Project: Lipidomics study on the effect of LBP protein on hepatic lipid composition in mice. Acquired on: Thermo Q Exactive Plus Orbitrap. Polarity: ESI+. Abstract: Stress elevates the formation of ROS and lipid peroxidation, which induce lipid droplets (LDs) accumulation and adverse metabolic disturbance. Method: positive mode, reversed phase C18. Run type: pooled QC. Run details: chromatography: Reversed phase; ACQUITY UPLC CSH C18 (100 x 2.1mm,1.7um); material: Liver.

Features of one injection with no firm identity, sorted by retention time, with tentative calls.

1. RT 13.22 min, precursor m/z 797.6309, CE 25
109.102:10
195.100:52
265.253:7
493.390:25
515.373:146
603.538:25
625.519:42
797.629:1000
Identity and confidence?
Fragment formulas: 493.390 C28H54NaO5+, 195.100 C9H16NaO3+. The ion is C48H86NaO7+.

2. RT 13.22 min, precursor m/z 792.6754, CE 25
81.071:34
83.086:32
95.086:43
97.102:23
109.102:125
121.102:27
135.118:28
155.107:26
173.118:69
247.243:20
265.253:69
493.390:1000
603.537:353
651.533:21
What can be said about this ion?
Assigned ions: 173.118 C9H17O3+, 109.102 C8H13+, 95.086 C7H11+. The ion is C48H90NO7+.

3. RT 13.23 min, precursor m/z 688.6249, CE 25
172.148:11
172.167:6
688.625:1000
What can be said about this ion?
A weak lead: Cer 42:1;O3, C42H83NO4, [M+Na]+. This ion alone may not settle the call. (p = 0.54)

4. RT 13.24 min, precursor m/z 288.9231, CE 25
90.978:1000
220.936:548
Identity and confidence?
Reads as inorganic or metal-containing ion. (p = 0.80)

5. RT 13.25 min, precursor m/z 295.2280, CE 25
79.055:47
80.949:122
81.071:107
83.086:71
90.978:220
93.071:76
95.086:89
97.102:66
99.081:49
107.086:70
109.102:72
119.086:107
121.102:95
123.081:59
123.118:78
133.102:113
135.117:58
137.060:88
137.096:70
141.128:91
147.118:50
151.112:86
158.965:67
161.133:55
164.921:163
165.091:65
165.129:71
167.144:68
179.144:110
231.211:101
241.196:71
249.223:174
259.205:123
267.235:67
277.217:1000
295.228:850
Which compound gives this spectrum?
Losses from the precursor: CH2O2 to 249.223, CH2O2 + H2O to 231.211. Fragments: 249.223 C17H29O+, 133.102 C10H13+. The ion is C18H31O3+.

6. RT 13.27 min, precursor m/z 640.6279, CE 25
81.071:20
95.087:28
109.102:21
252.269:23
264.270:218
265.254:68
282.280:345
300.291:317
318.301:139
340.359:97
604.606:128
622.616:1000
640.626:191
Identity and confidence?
Main product ions: 622.616 C40H80NO3+, 282.280 C18H36NO+, 264.270 C18H34N+. Likely the lipid Cer 40:0;O3 (C40H81NO4, [M+H]+). (p = 0.77)

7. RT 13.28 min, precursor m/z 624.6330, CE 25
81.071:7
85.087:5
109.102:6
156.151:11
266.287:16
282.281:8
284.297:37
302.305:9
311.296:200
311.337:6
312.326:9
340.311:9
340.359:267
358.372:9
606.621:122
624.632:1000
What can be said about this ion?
Fragment formulas: 606.621 C40H80NO2+, 340.359 C22H46NO+, 284.297 C18H38NO+. Ion C40H82NO3+, likely [M+H]+ of C40H81NO3; structure open. (p = 0.94).
Structure candidates for C40H81NO3 [M+H]+, most likely first: 2-[2-hydroxyethyl(octadecyl)amino]ethyl octadecanoate, CCCCCCCCCCCCCCCCCCN(CCO)CCOC(=O)CCCCCCCCCCCCCCCCC 30% | something else 70%

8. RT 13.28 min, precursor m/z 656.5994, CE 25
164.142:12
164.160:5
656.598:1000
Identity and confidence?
Likely the lipid Cer 41:2;O2 (C41H79NO3, [M+Na]+). This ion alone may not settle the call. (p = 0.90)

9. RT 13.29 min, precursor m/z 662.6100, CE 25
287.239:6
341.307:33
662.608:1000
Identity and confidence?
Likely the lipid Cer 40:0;O3 (C40H81NO4, [M+Na]+). This ion alone may not settle the call. (p = 0.72)

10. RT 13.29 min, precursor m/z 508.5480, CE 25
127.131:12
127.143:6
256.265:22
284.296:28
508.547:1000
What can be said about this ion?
The ion is C34H70NO+.

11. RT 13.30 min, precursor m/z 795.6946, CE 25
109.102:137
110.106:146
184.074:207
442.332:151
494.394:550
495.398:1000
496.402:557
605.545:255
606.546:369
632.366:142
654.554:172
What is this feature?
The ion is C48H92NO7+. The selected precursor is its M+1 isotope peak.

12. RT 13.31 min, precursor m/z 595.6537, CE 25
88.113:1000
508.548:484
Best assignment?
Small ions: 88.113 C5H14N+. Candidate ion formulas, none certain: C39H83N2O+, score 0.38. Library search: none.

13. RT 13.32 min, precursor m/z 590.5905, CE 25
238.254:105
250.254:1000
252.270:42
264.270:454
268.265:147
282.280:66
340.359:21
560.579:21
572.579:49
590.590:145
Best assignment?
The ion is C39H76NO2+.

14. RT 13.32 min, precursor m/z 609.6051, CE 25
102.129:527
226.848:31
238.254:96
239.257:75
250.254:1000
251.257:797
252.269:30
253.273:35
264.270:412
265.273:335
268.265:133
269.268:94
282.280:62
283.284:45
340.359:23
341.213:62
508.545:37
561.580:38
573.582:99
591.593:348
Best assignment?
The ion is C39H78NO3+. The selected precursor is its M+1 isotope peak.

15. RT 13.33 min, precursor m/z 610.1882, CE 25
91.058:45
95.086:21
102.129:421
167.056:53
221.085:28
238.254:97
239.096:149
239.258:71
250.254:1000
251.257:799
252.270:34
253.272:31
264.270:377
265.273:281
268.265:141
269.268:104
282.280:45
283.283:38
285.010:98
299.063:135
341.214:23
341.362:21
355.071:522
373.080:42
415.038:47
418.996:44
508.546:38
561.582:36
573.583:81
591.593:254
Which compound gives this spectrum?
Reads as siloxane background ion. This scan alone may not settle the call. (p = 0.93) The spectrum may be mixed.

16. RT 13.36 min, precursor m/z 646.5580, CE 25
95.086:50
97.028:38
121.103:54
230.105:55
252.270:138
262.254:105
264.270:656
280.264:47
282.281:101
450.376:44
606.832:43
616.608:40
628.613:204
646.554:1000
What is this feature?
Small ions: 121.103 C9H13+, 95.086 C7H11+. Formula: undetermined. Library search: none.
